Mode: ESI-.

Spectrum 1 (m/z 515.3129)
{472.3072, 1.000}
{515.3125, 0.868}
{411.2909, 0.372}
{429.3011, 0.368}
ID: Best ion formula, uncertain: C29H43N2O6-. (p = 0.54).
Fragment ions: 515.3125: C29H43N2O6- (precursor) | 472.3072: C28H42NO5- loss of HNCO | 429.3011: C27H41O4- loss of C2H2N2O2 | 411.2909: C27H39O3-

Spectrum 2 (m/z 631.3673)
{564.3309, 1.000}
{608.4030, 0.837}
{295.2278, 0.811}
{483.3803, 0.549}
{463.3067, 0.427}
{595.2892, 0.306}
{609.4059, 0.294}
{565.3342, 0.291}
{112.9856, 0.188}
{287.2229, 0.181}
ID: Likely formula C30H53N5O7 ([M+Cl]-, ion C30H53ClN5O7-). What was isolated is the M+1 isotope of that ion. (p = 0.71).

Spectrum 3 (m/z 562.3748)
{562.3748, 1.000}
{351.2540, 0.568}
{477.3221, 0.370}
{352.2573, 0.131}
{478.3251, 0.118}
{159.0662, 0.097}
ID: Likely formula C32H53NO7 ([M-H]-, ion C32H52NO7-). A better scan would help confirm this. (p = 0.91).
Fragment ions: 562.3748: C32H52NO7- (precursor) | 477.3221: C28H45O6- loss of C4H7NO | 351.2540: C21H35O4- | 159.0662: C7H11O4-

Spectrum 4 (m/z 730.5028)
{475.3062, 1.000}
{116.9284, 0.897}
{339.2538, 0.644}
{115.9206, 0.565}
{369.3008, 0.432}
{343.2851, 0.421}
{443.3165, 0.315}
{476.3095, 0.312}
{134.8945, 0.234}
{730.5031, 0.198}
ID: [M-H]- of PE 34:2;O, C39H74NO9P. A better scan would help confirm this. (p = 0.93).
Fragment ions: 730.5031: C39H73NO9P- (precursor) | 369.3008: C22H41O4- | 343.2851: C20H39O4- | 339.2538: C20H35O4-

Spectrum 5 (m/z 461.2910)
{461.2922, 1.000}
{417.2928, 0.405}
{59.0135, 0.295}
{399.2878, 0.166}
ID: Best ion formula, uncertain: C27H41O6-. A better scan would help confirm this.

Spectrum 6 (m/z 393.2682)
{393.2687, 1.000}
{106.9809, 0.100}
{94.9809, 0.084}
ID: Likely formula C20H42O5S ([M-H]-, ion C20H41O5S-). (p = 0.99).
Chance of each structure for C20H42O5S [M-H]-: 2-(2-hexadecoxyethoxy)ethanesulfonic acid, CCCCCCCCCCCCCCCCOCCOCCS(=O)(=O)O, p=18% | something else, p=82%
Fragment ions: 393.2687: C20H41O5S- (precursor) | 106.9809: C2H3O3S- | 94.9809: CH3O3S-

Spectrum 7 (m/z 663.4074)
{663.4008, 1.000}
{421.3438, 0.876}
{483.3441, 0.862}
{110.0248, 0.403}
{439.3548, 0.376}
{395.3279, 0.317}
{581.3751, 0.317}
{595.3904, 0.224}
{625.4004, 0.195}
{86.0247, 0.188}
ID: Losses from the precursor: C6H12O6 to 483.3441. Small ions: 110.0248 C5H4NO2-, 86.0247 C3H4NO2-.

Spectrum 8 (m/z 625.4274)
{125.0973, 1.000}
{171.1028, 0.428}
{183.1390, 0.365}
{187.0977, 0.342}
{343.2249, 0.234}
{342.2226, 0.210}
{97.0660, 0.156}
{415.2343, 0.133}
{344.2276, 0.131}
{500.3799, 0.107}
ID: Small ions: 171.1028 C9H15O3-, 125.0973 C8H13O-, 97.0660 C6H9O-.

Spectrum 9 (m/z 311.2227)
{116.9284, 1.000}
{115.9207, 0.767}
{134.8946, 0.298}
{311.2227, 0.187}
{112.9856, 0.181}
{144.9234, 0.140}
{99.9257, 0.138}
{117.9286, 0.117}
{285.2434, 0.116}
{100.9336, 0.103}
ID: Best ion formula, uncertain: C18H31O4-. Much of the strong signal is not assigned to this ion.

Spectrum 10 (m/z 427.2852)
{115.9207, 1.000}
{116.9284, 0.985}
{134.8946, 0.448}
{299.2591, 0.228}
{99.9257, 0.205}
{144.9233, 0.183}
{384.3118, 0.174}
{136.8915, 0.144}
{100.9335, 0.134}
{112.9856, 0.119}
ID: The ion is C27H39O4-. A better scan would help confirm this. Much of the strong signal is not assigned to this ion.

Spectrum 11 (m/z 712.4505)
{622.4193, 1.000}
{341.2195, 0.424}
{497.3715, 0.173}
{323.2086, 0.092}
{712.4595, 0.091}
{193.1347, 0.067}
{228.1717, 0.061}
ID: Unknown.

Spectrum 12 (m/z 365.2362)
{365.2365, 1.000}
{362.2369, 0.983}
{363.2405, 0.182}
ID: Best ion formula, uncertain: C18H37O5S-. A better scan would help confirm this. Much of the strong signal is not assigned to this ion.

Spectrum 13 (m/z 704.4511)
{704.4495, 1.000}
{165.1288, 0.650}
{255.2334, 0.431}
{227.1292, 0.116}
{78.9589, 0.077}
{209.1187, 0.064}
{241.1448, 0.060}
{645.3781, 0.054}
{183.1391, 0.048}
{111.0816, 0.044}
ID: Probably PC 28:2;O2, C36H68NO10P, as [M-H]-. (p = 0.84).
Fragment ions: 704.4495: C36H67NO10P- (precursor) | 645.3781: C33H58O10P- loss of C3H9N | 255.2334: C16H31O2- | 241.1448: C13H21O4- | 227.1292: C12H19O4- | 209.1187: C12H17O3- | 183.1391: C11H19O2- | 165.1288: C11H17O- | 111.0816: C7H11O- | 78.9589: O3P-

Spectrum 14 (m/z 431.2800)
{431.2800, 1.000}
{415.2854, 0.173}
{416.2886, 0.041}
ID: The ion is C26H39O5-. A better scan would help confirm this.

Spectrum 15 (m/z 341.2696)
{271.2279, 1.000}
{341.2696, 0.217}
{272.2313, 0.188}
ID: Likely formula C20H38O4 ([M-H]-, ion C20H37O4-). (p = 0.99).
Chance of each structure for C20H38O4 [M-H]-: CCCCCCCCCCCCCCC(OC(=O)CCC)C(=O)O (in silico), p=15% | 3-butanoyloxyhexadecanoic acid, CCCCCCCCCCCCCC(CC(=O)O)OC(=O)CCC, p=7% | 16-butanoyloxyhexadecanoic acid, CCCC(=O)OCCCCCCCCCCCCCCCC(=O)O, p=6% | something else, p=72%
Fragment ions: 341.2696: C20H37O4- (precursor) | 271.2279: C16H31O3- loss of C4H6O
